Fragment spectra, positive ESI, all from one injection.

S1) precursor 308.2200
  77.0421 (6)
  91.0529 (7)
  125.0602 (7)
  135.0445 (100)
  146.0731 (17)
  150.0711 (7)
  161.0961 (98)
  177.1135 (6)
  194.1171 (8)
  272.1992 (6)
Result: Candidate ion formulas, none certain: C18H30NO3+ (55% of fragment height). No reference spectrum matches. RT = 6.0 min

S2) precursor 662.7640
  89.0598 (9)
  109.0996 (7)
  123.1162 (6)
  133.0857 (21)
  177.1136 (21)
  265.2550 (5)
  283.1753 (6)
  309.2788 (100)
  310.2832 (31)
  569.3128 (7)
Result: Small ions: 123.1162 C9H15+, 89.0598 C4H9O2+. No confident formula. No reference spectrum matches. RT = 6.2 min

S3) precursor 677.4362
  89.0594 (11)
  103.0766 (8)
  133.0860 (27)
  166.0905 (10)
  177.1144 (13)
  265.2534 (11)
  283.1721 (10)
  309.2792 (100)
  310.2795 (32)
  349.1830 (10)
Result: Small ions: 89.0594 C4H9O2+. No confident formula. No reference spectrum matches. RT = 6.2 min

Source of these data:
Species: Homo sapiens
MS platform: maXis
Study design: Skin swab metabolomics from transplant recipients on immunosuppressant therapy. Swabs were taken from face, hand and axilla at two visits (clinic ). The design supports comparing body sites within the same subjects.
Run details: material: face skin swab; clinical group: transplant recipients, chronic illness; method: reverse phase C18, ESI positive, maXis Impact HD; time: lab visit; side: Right; extract: methanol 100%; treatment: immunosuppressant therapy after organ transplant
Project: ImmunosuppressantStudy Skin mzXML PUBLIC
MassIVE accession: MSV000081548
